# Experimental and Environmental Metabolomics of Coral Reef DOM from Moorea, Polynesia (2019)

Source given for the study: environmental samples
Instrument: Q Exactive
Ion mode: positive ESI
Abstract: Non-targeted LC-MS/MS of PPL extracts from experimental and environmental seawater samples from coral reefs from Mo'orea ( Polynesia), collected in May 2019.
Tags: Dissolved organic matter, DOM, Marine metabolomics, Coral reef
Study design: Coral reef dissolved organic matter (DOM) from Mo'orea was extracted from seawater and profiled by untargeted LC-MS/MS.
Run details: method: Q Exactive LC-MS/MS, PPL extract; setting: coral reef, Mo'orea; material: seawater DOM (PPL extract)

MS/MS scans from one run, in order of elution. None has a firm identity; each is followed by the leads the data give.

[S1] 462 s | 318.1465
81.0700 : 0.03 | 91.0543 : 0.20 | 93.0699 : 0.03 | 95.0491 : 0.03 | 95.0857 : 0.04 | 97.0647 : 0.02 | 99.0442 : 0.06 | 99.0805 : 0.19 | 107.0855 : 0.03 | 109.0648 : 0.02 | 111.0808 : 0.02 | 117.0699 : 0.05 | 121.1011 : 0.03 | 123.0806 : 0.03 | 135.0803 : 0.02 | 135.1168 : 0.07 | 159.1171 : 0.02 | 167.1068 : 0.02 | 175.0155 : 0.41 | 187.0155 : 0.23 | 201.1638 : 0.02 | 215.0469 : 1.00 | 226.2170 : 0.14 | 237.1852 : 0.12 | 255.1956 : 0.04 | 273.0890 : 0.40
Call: Losses from the precursor: C2H7N to 273.0890. Fragments with one fitting formula: 135.1168 C10H15+, 99.0805 C6H11O+, 99.0442 C5H7O2+, 91.0543 C7H7+. Possible markers: 91.0543 (benzyl or tropylium). Formula candidates: C14H25NO5P+, score 0.35. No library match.

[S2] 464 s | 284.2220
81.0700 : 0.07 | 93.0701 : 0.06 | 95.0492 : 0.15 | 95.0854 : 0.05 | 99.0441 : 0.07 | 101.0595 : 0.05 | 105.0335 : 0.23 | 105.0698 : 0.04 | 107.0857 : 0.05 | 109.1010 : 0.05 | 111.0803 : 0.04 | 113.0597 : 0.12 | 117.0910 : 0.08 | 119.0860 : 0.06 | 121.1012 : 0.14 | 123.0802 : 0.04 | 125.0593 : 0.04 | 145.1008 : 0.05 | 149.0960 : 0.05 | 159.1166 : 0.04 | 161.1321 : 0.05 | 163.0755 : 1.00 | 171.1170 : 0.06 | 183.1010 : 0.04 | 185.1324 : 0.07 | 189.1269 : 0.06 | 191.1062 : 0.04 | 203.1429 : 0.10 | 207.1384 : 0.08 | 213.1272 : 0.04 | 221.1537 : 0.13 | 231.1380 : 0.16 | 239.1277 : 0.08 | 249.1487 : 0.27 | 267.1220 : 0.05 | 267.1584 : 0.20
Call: Ion C16H30NO3+, likely [M+NH4]+ of C16H26O3; structure open. Much of the strong signal is not assigned to this ion.

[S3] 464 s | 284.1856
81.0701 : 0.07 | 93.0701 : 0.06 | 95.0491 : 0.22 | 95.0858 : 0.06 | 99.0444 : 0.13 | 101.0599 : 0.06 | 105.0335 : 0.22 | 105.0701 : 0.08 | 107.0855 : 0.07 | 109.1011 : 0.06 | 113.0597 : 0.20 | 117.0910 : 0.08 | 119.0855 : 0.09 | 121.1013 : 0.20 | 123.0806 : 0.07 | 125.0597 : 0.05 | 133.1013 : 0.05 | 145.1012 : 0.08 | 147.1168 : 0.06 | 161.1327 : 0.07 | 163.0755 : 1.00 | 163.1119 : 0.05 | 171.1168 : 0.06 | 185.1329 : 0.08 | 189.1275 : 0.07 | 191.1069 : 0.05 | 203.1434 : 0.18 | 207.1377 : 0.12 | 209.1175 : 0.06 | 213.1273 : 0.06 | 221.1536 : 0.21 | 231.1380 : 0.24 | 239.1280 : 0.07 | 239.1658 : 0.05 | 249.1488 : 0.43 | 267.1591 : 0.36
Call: Ion C15H26NO4+, likely [M+NH4]+ of C15H22O4; structure open. Confidence 0.97.
Peak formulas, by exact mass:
- 267.1591 C15H23O4+
- 249.1488 C15H21O3+
- 239.1280 C13H19O4+
- 231.1380 C15H19O2+
- 221.1536 C14H21O2+
- 213.1273 C15H17O+
- 209.1175 C12H17O3+
- 207.1377 C13H19O2+
- 203.1434 C14H19O+
- 191.1069 C12H15O2+
- 189.1275 C13H17O+
- 185.1329 C14H17+
- 171.1168 C13H15+
- 163.1119 C11H15O+
- 161.1327 C12H17+
- 147.1168 C11H15+
- 145.1012 C11H13+
- 133.1013 C10H13+
- 125.0597 C7H9O2+
- 123.0806 C8H11O+
- 121.1013 C9H13+
- 119.0855 C9H11+
- 117.0910 C6H13O2+
- 113.0597 C6H9O2+
- 109.1011 C8H13+
- 107.0855 C8H11+
- 105.0701 C8H9+
- 105.0335 C7H5O+
- 101.0599 C5H9O2+
- 99.0444 C5H7O2+
- 95.0858 C7H11+
- 95.0491 C6H7O+
- 93.0701 C7H9+
- 81.0701 C6H9+

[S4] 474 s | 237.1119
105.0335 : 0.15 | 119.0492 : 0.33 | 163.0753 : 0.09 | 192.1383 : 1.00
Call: Ion formula probably C13H17O4+. Much of the strong signal is not assigned to this ion.

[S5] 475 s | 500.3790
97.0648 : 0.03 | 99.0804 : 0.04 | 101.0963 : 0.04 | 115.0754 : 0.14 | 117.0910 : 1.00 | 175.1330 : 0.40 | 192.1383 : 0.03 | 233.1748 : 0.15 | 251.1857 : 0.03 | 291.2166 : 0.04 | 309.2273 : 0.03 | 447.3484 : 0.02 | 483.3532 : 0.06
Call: [M+NH4]+ of C24H50O9, probably PPG (8), CC(O)COC(C)COC(C)COC(C)COC(C)COC(C)COC(C)COC(C)CO. Class: Organooxygen compounds. Confidence 0.77.
Peak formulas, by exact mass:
- 483.3532 C24H51O9+
- 233.1748 C12H25O4+
- 175.1330 C9H19O3+
- 117.0910 C6H13O2+
- 115.0754 C6H11O2+
Possible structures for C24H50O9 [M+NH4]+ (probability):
- PPG (8), CC(O)COC(C)COC(C)COC(C)COC(C)COC(C)COC(C)COC(C)CO: 0.77
- OCCCOCCCOCCCOCCCOCCCOCCCOCCCOCCCO: 0.05
- CC(O)COC(C)COC(C)COC(C)COCC(C)OCC(C)OCC(C)OCC(C)O: 0.04
- none of these: 0.14

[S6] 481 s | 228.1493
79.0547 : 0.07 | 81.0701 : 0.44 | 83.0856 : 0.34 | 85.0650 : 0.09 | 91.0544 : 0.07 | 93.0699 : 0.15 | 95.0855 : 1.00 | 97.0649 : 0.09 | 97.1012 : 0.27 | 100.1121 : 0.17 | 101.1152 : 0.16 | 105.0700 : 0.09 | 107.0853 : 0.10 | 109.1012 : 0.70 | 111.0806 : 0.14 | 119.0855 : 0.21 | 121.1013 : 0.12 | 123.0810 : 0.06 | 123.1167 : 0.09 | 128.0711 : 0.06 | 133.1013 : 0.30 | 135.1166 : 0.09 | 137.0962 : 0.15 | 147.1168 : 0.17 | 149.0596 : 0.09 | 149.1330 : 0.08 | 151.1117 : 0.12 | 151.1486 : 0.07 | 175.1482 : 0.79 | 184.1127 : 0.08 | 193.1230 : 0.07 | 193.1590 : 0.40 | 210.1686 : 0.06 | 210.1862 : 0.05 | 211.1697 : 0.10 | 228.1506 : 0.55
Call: Ion formula probably C14H18N3+. Confidence 0.76.
Peak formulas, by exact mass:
- 228.1506 C14H18N3+ (precursor)
- 184.1127 C13H14N+
- 147.1168 C11H15+
- 135.1166 C10H15+
- 133.1013 C10H13+
- 123.1167 C9H15+
- 121.1013 C9H13+
- 119.0855 C9H11+
- 109.1012 C8H13+
- 107.0853 C8H11+
- 105.0700 C8H9+
- 100.1121 C6H14N+
- 97.1012 C7H13+
- 95.0855 C7H11+
- 93.0699 C7H9+
- 91.0544 C7H7+
- 83.0856 C6H11+
- 81.0701 C6H9+
- 79.0547 C6H7+

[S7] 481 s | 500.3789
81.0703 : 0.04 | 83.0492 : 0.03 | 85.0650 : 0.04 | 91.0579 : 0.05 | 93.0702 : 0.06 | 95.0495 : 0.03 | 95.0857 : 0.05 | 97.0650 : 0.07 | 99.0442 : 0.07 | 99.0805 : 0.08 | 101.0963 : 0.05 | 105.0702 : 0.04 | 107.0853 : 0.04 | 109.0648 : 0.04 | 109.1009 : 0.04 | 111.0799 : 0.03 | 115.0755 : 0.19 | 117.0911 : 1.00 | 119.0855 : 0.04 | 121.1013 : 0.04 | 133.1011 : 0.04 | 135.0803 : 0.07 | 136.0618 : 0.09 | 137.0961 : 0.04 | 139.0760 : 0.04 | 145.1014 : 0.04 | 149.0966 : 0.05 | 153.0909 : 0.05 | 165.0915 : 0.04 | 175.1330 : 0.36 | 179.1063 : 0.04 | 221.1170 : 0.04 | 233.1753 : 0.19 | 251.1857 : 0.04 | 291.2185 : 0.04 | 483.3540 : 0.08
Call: [M+NH4]+ of C24H50O9, probably PPG (8), CC(O)COC(C)COC(C)COC(C)COC(C)COC(C)COC(C)COC(C)CO. Class: Organooxygen compounds. Confidence 0.72.
Peak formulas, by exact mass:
- 483.3540 C24H51O9+
- 233.1753 C12H25O4+
- 179.1063 C11H15O2+
- 175.1330 C9H19O3+
- 165.0915 C10H13O2+
- 153.0909 C9H13O2+
- 149.0966 C10H13O+
- 145.1014 C11H13+
- 137.0961 C9H13O+
- 135.0803 C9H11O+
- 121.1013 C9H13+
- 117.0911 C6H13O2+
- 115.0755 C6H11O2+
- 109.1009 C8H13+
- 109.0648 C7H9O+
- 107.0853 C8H11+
- 101.0963 C6H13O+
- 99.0805 C6H11O+
- 99.0442 C5H7O2+
- 97.0650 C6H9O+
- 95.0857 C7H11+
- 93.0702 C7H9+
- 85.0650 C5H9O+
- 81.0703 C6H9+
Possible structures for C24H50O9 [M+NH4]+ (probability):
- PPG (8), CC(O)COC(C)COC(C)COC(C)COC(C)COC(C)COC(C)COC(C)CO: 0.72
- OCCCOCCCOCCCOCCCOCCCOCCCOCCCOCCCO: 0.05
- CC(O)COC(C)COC(C)COC(C)COCC(C)OCC(C)OCC(C)OCC(C)O: 0.04
- none of these: 0.19

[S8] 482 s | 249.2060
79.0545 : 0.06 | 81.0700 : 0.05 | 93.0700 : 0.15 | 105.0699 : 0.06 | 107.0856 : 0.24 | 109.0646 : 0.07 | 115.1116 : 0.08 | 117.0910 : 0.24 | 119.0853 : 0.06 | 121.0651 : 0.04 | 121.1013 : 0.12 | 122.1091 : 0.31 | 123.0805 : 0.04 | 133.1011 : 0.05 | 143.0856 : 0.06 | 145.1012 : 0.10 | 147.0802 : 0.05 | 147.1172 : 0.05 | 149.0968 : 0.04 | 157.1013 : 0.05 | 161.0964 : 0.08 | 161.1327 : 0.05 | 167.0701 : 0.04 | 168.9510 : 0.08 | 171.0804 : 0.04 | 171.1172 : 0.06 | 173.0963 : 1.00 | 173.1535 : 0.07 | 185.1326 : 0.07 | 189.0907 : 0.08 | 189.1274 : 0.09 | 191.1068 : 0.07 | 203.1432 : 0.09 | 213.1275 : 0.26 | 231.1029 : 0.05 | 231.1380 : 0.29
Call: Ion formula probably C13H29O4+.

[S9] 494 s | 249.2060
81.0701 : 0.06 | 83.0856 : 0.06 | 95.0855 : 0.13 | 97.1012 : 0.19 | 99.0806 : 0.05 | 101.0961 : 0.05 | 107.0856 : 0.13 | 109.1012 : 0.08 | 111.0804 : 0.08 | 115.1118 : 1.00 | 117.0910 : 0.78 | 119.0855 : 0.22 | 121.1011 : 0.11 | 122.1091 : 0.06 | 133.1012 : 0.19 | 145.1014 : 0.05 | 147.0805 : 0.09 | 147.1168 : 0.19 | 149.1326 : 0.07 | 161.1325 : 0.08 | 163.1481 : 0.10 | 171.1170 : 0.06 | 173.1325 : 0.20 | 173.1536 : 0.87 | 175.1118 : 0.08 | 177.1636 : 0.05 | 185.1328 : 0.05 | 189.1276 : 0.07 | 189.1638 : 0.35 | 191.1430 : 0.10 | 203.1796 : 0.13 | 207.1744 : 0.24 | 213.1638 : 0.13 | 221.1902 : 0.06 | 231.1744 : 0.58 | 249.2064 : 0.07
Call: Ion C13H29O4+, likely [M+H]+ of C13H28O4; structure open. A better scan would help confirm this. Confidence 0.75.
Peak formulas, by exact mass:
- 249.2064 C13H29O4+ (precursor)
- 177.1636 C13H21+
- 173.1536 C10H21O2+
- 163.1481 C12H19+
- 161.1325 C12H17+
- 149.1326 C11H17+
- 147.1168 C11H15+
- 133.1012 C10H13+
- 121.1011 C9H13+
- 119.0855 C9H11+
- 117.0910 C6H13O2+
- 115.1118 C7H15O+
- 111.0804 C7H11O+
- 109.1012 C8H13+
- 107.0856 C8H11+
- 101.0961 C6H13O+
- 99.0806 C6H11O+
- 97.1012 C7H13+
- 95.0855 C7H11+
- 83.0856 C6H11+
- 81.0701 C6H9+

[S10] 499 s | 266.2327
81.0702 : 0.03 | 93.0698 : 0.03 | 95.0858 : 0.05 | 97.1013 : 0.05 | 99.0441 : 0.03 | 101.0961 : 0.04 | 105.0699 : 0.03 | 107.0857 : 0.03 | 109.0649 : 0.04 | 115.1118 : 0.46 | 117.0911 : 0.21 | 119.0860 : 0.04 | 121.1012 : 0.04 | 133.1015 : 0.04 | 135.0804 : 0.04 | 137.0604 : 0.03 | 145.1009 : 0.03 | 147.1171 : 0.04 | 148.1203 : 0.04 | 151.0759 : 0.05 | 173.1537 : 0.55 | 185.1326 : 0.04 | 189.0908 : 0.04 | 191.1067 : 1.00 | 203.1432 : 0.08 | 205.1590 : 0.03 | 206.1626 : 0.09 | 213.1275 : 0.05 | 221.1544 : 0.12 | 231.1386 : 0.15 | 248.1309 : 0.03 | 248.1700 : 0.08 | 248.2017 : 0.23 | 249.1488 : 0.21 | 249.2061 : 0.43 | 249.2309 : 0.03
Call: Ion C13H32NO4+, likely [M+NH4]+ of C13H28O4; structure open.

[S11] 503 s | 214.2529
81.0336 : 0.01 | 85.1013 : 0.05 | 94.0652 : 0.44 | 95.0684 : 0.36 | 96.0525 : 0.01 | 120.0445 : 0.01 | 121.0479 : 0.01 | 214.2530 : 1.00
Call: Ion formula C14H32N+; adduct and structure open.

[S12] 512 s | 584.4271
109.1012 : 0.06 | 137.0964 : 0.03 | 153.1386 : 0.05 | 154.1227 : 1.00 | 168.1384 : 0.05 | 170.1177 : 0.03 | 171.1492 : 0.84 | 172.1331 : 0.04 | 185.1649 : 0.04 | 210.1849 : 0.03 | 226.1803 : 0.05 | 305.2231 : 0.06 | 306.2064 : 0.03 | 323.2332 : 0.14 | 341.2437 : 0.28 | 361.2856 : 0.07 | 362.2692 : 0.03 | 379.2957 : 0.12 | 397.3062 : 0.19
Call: Ion formula probably C31H58N3O7+. Confidence 0.62.
Peak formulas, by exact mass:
- 397.3062 C22H41N2O4+
- 379.2957 C22H39N2O3+
- 361.2856 C22H37N2O2+
- 341.2437 C18H33N2O4+
- 323.2332 C18H31N2O3+
- 305.2231 C18H29N2O2+
- 226.1803 C13H24NO2+
- 172.1331 C9H18NO2+
- 171.1492 C9H19N2O+
- 168.1384 C10H18NO+
- 154.1227 C9H16NO+
- 153.1386 C9H17N2+
- 109.1012 C8H13+

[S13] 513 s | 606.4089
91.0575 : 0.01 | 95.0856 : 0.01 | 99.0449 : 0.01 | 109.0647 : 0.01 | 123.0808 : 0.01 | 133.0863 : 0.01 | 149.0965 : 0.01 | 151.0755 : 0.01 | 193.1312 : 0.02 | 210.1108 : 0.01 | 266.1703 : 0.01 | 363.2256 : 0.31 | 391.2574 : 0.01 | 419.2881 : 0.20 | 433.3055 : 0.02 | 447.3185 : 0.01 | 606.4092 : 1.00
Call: Ion formula probably C31H57N3NaO7+. Confidence 0.74.
Peak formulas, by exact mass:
- 606.4092 C31H57N3NaO7+ (precursor)
- 433.3055 C25H41N2O4+
- 419.2881 C22H40N2NaO4+
- 363.2256 C18H32N2NaO4+
- 193.1312 C9H18N2NaO+

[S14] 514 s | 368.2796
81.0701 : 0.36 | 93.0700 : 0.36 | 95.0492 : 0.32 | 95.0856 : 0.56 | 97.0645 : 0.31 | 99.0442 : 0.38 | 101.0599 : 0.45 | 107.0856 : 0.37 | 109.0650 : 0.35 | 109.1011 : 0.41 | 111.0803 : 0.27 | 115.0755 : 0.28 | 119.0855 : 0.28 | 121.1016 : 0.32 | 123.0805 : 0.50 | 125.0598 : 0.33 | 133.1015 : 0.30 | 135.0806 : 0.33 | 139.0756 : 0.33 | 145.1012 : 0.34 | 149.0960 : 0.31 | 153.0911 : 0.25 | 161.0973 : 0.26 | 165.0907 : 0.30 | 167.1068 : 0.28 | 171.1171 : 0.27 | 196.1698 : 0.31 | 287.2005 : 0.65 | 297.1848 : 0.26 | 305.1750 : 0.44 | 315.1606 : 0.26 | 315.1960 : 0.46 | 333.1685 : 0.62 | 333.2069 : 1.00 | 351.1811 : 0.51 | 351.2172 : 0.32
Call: Ion formula probably C21H38NO4+. Confidence 0.80.
Peak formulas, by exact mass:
- 287.2005 C19H27O2+
- 196.1698 C12H22NO+
- 171.1171 C13H15+
- 167.1068 C10H15O2+
- 165.0907 C10H13O2+
- 153.0911 C9H13O2+
- 149.0960 C10H13O+
- 145.1012 C11H13+
- 139.0756 C8H11O2+
- 135.0806 C9H11O+
- 133.1015 C10H13+
- 125.0598 C7H9O2+
- 123.0805 C8H11O+
- 121.1016 C9H13+
- 119.0855 C9H11+
- 115.0755 C6H11O2+
- 111.0803 C7H11O+
- 109.1011 C8H13+
- 109.0650 C7H9O+
- 107.0856 C8H11+
- 101.0599 C5H9O2+
- 99.0442 C5H7O2+
- 97.0645 C6H9O+
- 95.0856 C7H11+
- 95.0492 C6H7O+
- 93.0700 C7H9+
- 81.0701 C6H9+

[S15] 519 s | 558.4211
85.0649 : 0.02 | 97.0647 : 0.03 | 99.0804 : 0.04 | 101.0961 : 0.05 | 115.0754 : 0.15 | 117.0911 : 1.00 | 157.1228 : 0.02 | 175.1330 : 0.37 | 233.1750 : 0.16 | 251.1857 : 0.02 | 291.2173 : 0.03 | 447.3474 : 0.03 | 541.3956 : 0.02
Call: [M+NH4]+ of C27H56O10; best candidate, uncertain: PPG (9), CC(O)COC(C)COC(C)COC(C)COC(C)COC(C)COC(C)COC(C)COC(C)CO. Class: Organooxygen compounds. Confidence 0.67.
Peak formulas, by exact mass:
- 233.1750 C12H25O4+
- 175.1330 C9H19O3+
- 117.0911 C6H13O2+
- 115.0754 C6H11O2+
- 101.0961 C6H13O+
- 99.0804 C6H11O+
Possible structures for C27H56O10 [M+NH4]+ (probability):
- PPG (9), CC(O)COC(C)COC(C)COC(C)COC(C)COC(C)COC(C)COC(C)COC(C)CO: 0.67
- none of these: 0.33

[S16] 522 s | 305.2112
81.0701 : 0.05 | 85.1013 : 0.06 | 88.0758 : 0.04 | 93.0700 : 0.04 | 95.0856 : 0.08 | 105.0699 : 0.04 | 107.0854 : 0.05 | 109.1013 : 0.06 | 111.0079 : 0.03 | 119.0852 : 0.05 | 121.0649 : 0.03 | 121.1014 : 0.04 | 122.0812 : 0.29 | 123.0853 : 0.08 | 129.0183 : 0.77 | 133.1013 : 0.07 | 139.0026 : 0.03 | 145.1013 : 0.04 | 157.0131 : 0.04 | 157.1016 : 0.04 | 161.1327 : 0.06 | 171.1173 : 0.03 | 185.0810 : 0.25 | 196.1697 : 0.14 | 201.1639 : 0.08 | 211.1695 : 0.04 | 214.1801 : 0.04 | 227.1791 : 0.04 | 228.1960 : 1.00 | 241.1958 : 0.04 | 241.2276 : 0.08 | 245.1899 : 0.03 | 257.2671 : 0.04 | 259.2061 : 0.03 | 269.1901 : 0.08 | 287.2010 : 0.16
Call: Ion C19H29O3+, likely [M+H]+ of C19H28O3; structure open. Much of the strong signal is not assigned to this ion.
